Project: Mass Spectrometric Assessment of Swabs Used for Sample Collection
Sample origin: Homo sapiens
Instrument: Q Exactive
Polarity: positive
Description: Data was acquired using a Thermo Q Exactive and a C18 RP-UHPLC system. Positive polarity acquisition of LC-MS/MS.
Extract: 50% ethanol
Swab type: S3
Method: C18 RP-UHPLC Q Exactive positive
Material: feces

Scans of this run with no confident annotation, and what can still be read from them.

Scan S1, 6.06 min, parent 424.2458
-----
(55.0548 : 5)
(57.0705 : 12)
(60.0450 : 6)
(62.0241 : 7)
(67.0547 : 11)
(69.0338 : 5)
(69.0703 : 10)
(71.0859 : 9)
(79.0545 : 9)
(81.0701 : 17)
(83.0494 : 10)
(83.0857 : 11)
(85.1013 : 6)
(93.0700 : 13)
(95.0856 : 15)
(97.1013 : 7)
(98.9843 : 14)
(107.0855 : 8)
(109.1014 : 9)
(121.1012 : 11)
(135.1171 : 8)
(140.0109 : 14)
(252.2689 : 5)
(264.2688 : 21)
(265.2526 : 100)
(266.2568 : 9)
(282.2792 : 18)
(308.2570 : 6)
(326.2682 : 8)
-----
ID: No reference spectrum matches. Tentative formulas, best first: C19H39NO7P+ 0.76. The first would be C19H38NO7P as [M+H]+. If C19H39NO7P+: assigned ions: 326.2682 C19H36NO3+, 282.2792 C18H36NO+, 265.2526 C18H33O+, 264.2688 C18H34N+, 252.2689 C17H34N+, 140.0109 C2H7NO4P+, 135.1171 C10H15+, 121.1012 C9H13+, 109.1014 C8H13+, 107.0855 C8H11+, 98.9843 H4O4P+, 97.1013 C7H13+, 95.0856 C7H11+, 93.0700 C7H9+, 85.1013 C6H13+, 83.0857 C6H11+, 83.0494 C5H7O+, 81.0701 C6H9+, 79.0545 C6H7+, 71.0859 C5H11+, 69.0703 C5H9+, 69.0338 C4H5O+, 67.0547 C5H7+, 62.0241 CH4NO2+, 60.0450 C2H6NO+, 57.0705 C4H9+, 55.0548 C4H7+.

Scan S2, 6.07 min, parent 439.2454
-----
(55.0548 : 7) <C4H7+>
(81.0701 : 4) <C6H9+>
(95.0857 : 4) <C7H11+>
(152.9949 : 18) <C3H6O5P+>
(162.9792 : 18) <C4H4O5P+>
(180.9899 : 100) <C4H6O6P+>
(199.0005 : 6) <C4H8O7P+>
(235.0374 : 13) <C8H12O6P+>
(237.0524 : 10) <C8H14O6P+>
(255.0634 : 4) <C8H16O7P+>
(311.1257 : 5) <C12H24O7P+>
-----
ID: Ion C20H40O8P+, likely [M+H]+ of C20H39O8P; structure open.
Structure candidates for C20H39O8P [M+H]+, most likely first: CCCCOC(=O)C(CC(=O)OCCCCO)P(=O)(OCCCC)OCCCC (in silico): 0.12; CCCCOC(=O)C(CC(=O)OCC(O)CC)P(=O)(OCCCC)OCCCC (in silico): 0.03; none of these: 0.85

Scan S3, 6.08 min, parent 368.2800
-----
(57.0704 : 12) <C4H9+>
(67.0547 : 5) <C5H7+>
(69.0703 : 6) <C5H9+>
(71.0858 : 7) <C5H11+>
(79.0545 : 4) <C6H7+>
(81.0701 : 13) <C6H9+>
(83.0858 : 5) <C6H11+>
(85.0653 : 6) <C5H9O+>
(93.0700 : 4) <C7H9+>
(95.0853 : 21) <C7H11+>
(98.0964 : 6) <C6H12N+>
(100.1122 : 14) <C6H14N+>
(105.0335 : 5) <C7H5O+>
(109.1012 : 10) <C8H13+>
(112.1121 : 5) <C7H14N+>
(121.1013 : 5) <C9H13+>
(126.1280 : 23) <C8H16N+>
(135.1172 : 4) <C10H15+>
(196.1699 : 5) <C12H22NO+>
(197.0788 : 100)
(198.0822 : 17)
(210.1848 : 5) <C13H24NO+>
(231.0321 : 12)
(245.0477 : 4)
(252.1940 : 5)
(265.2527 : 54) <C18H33O+>
(266.2558 : 6)
(326.2698 : 7) <C19H36NO3+ (loss of C2H2O)>
(368.2820 : 56) <C21H38NO4+ (precursor)>
-----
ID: Best ion formula, uncertain: C21H38NO4+.

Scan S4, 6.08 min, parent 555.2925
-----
(57.0704 : 14) <C4H9+>
(67.0546 : 5) <C5H7+>
(69.0702 : 5) <C5H9+>
(71.0859 : 15) <C5H11+>
(81.0340 : 6) <C5H5O+>
(81.0701 : 12) <C6H9+>
(83.0858 : 11) <C6H11+>
(85.1013 : 10) <C6H13+>
(95.0857 : 15) <C7H11+>
(97.1013 : 9) <C7H13+>
(98.9844 : 25) <H4O4P+>
(109.0287 : 5) <C6H5O2+>
(109.1013 : 9) <C8H13+>
(123.1170 : 4) <C9H15+>
(155.0106 : 100) <C3H8O5P+>
(239.2374 : 6) <C16H31O+>
(313.2737 : 57) <C19H37O3+>
(314.2769 : 5)
(317.0634 : 5) <C9H18O10P+>
-----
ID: Likely the lipid LPI 16:0 (C25H49O12P, [M+H-H2O]+).

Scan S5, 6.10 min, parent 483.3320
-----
(55.0548 : 11) <C4H7+>
(57.0704 : 11) <C4H9+>
(67.0546 : 22) <C5H7+>
(69.0703 : 8) <C5H9+>
(71.0860 : 10) <C5H11+>
(79.0544 : 12) <C6H7+>
(81.0701 : 27) <C6H9+>
(83.0858 : 28) <C6H11+>
(91.0540 : 8) <C7H7+>
(91.9313 : 7)
(95.0857 : 42) <C7H11+>
(97.1015 : 38) <C7H13+>
(107.0856 : 27) <C8H11+>
(109.0648 : 9) <C7H9O+>
(109.1013 : 25) <C8H13+>
(119.0858 : 12) <C9H11+>
(121.1010 : 10) <C9H13+>
(123.0806 : 81) <C8H11O+>
(125.0963 : 51) <C8H13O+>
(133.1007 : 8) <C10H13+>
(135.1168 : 11) <C10H15+>
(145.1013 : 8) <C11H13+>
(147.1175 : 8) <C11H15+>
(159.1169 : 9) <C12H15+>
(172.1340 : 8)
(189.1120 : 24) <C9H17O4+>
(287.2019 : 9)
(401.3075 : 34)
(402.3109 : 8)
(411.2921 : 23)
(419.3161 : 20) <C26H43O4+ (loss of CH2O2 + H2O)>
(429.2996 : 77) <C27H41O4+ (loss of 3 H2O)>
(430.3071 : 10) <C27H42O4+•>
(447.3094 : 100) <C27H43O5+ (loss of 2 H2O)>
(465.3228 : 65) <C27H45O6+ (loss of H2O)>
(466.3268 : 8)
-----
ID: Ion formula C27H47O7+; adduct and structure open. A better scan would help confirm this.

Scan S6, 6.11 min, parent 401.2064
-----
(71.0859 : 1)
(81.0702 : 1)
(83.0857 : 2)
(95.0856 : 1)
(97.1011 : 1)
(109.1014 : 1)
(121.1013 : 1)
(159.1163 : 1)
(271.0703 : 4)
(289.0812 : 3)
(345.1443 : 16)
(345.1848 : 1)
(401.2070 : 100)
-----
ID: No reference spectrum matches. Tentative formulas, best first: C18H35NaO6P+ 0.26. Mass differences fit C4H8 to 345.1443. Low-mass fragments fit 121.1013 C9H13+, 97.1011 C7H13+, 95.0856 C7H11+, 83.0857 C6H11+.

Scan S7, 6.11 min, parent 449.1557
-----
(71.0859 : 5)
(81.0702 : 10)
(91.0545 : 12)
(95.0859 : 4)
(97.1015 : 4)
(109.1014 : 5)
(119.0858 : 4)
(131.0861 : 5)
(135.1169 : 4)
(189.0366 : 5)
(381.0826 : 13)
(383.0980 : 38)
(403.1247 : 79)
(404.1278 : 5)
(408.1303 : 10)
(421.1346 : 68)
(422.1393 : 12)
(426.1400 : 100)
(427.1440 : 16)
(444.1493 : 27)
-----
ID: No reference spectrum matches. No formula scored well. Low-mass fragments fit 109.1014 C8H13+, 91.0545 C7H7+, 81.0702 C6H9+, 71.0859 C5H11+.

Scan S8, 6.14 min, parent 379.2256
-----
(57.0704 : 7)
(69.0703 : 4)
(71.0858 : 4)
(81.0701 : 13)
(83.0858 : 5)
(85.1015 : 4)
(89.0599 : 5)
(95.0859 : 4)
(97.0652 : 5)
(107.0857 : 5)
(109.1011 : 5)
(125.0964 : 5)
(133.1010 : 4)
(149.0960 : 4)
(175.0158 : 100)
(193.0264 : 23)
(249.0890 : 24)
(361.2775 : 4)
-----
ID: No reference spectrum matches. No formula scored well. Low-mass fragments fit 109.1011 C8H13+, 89.0599 C4H9O2+, 81.0701 C6H9+, 57.0704 C4H9+.

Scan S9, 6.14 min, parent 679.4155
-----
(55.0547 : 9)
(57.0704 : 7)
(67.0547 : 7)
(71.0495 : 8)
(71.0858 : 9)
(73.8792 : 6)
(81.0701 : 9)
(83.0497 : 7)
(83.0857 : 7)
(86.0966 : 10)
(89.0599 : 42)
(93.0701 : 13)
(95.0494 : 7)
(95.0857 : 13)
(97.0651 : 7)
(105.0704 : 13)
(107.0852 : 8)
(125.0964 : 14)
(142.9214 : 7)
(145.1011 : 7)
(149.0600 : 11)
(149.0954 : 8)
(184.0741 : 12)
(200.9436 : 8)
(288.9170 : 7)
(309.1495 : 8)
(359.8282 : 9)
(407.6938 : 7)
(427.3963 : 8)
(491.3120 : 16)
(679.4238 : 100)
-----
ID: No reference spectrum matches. No formula scored well. Low-mass fragments fit 145.1011 C11H13+, 125.0964 C8H13O+, 107.0852 C8H11+, 105.0704 C8H9+, 97.0651 C6H9O+, 95.0857 C7H11+, 95.0494 C6H7O+, 93.0701 C7H9+, 89.0599 C4H9O2+, 86.0966 C5H12N+, 83.0857 C6H11+, 83.0497 C5H7O+, 81.0701 C6H9+, 71.0858 C5H11+, 71.0495 C4H7O+, 67.0547 C5H7+, 57.0704 C4H9+, 55.0547 C4H7+.

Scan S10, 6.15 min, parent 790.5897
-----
(57.0341 : 8) <C3H5O+>
(59.0496 : 100) <C3H7O+>
(115.0754 : 6) <C6H11O2+>
(117.0911 : 36) <C6H13O2+>
(175.1331 : 14) <C9H19O3+>
-----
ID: Likely CC(O)COC(C)COC(C)COC(C)COC(C)COC(C)COC(C)COC(C)COC(C)COC(C)COC(C)COC(C)COC(C)CO (C39H80O14, [M+NH4]+). Likely class: Organooxygen compounds.
Structure candidates for C39H80O14 [M+NH4]+, most likely first: CC(O)COC(C)COC(C)COC(C)COC(C)COC(C)COC(C)COC(C)COC(C)COC(C)COC(C)COC(C)COC(C)CO: 0.77; none of these: 0.23

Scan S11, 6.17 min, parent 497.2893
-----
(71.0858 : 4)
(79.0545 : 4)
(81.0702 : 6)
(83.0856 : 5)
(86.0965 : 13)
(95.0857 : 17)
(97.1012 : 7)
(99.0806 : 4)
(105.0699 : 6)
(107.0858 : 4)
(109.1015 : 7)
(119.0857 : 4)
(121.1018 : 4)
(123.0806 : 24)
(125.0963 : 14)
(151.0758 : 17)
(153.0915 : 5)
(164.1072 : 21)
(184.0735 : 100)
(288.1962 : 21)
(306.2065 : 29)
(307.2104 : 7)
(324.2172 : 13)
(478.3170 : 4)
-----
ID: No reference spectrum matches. No formula scored well. Low-mass fragments fit 164.1072 C10H14NO+, 153.0915 C9H13O2+, 151.0758 C9H11O2+, 125.0963 C8H13O+, 123.0806 C8H11O+, 109.1015 C8H13+, 105.0699 C8H9+, 97.1012 C7H13+, 95.0857 C7H11+, 86.0965 C5H12N+, 81.0702 C6H9+.

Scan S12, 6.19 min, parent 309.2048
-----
(71.0858 : 13) <C5H11+>
(81.0700 : 10) <C6H9+>
(83.0859 : 4) <C6H11+>
(85.1013 : 7) <C6H13+>
(93.0700 : 9) <C7H9+>
(95.0857 : 8) <C7H11+>
(99.0806 : 4) <C6H11O+>
(109.1010 : 7) <C8H13+>
(119.0861 : 7) <C9H11+>
(178.1229 : 25)
(193.1225 : 100) <C12H17O2+>
(290.2128 : 9)
(291.1952 : 8) <C18H27O3+ (loss of H2O)>
(307.1349 : 9)
-----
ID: Tentatively the lipid FA 18:4;O2 (C18H28O4, [M+H]+).

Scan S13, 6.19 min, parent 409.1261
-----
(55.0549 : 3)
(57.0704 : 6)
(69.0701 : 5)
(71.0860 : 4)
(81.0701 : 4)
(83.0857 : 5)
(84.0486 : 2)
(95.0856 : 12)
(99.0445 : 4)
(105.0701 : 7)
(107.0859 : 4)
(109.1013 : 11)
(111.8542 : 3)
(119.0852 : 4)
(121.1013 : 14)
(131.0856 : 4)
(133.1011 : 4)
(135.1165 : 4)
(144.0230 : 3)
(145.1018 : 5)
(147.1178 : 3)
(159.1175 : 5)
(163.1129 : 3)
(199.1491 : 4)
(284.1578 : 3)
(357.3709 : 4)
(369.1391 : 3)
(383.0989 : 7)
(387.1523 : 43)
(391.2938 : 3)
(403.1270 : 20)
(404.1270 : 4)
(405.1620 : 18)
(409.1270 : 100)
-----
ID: Best ion formula, uncertain: C21H22NaO7+. A better scan would help confirm this.

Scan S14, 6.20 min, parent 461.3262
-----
(55.0547 : 9) <C4H7+>
(57.0705 : 31) <C4H9+>
(67.0546 : 9) <C5H7+>
(69.0702 : 25) <C5H9+>
(71.0860 : 25) <C5H11+>
(79.0544 : 8) <C6H7+>
(81.0700 : 56) <C6H9+>
(83.0856 : 15) <C6H11+>
(85.1015 : 19) <C6H13+>
(91.0545 : 6) <C7H7+>
(93.0700 : 23) <C7H9+>
(95.0855 : 51) <C7H11+>
(97.1014 : 10) <C7H13+>
(101.0599 : 7) <C5H9O2+>
(105.0700 : 22) <C8H9+>
(107.0857 : 34) <C8H11+>
(109.1012 : 34) <C8H13+>
(111.1170 : 7) <C8H15+>
(119.0857 : 7) <C9H11+>
(121.1014 : 56) <C9H13+>
(123.1169 : 9) <C9H15+>
(129.0546 : 25) <C6H9O3+>
(133.1014 : 20) <C10H13+>
(135.1170 : 96) <C10H15+>
(147.1175 : 7) <C11H15+>
(149.0603 : 18) <C9H9O2+>
(149.1328 : 23) <C11H17+>
(159.1165 : 7) <C12H15+>
(161.1319 : 6) <C12H17+>
(163.1484 : 18) <C12H19+>
(173.1327 : 8) <C13H17+>
(177.1636 : 7) <C13H21+>
(191.1793 : 6) <C14H23+>
(275.2730 : 100) <C20H35+>
(340.1638 : 17)
(438.1310 : 6)
-----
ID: Best ion formula, uncertain: C28H45O5+. The call may need more than this one scan.

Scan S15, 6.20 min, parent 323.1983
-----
(136.9999 : 100) <C3H6O4P+>
(155.0105 : 14) <C3H8O5P+>
(211.0732 : 20) <C7H16O5P+>
(267.1355 : 5) <C11H24O5P+ (loss of C4H8)>
-----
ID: Likely butyl 3-dibutoxyphosphorylpropanoate, CCCCOC(=O)CCP(=O)(OCCCC)OCCCC (C15H31O5P, [M+H]+). Likely class: Organic phosphonic acids and derivatives.
Structure candidates for C15H31O5P [M+H]+, most likely first: butyl 3-dibutoxyphosphorylpropanoate, CCCCOC(=O)CCP(=O)(OCCCC)OCCCC: 0.73; none of these: 0.27

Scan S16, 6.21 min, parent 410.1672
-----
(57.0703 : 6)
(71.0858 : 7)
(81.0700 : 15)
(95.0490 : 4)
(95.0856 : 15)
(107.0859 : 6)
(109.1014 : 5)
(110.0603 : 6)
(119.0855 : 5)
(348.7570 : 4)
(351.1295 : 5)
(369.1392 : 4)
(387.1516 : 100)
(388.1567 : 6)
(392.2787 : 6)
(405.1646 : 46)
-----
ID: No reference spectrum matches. No formula scored well. Low-mass fragments fit 119.0855 C9H11+, 110.0603 C6H8NO+, 109.1014 C8H13+, 107.0859 C8H11+, 95.0856 C7H11+, 81.0700 C6H9+, 71.0858 C5H11+, 57.0703 C4H9+.
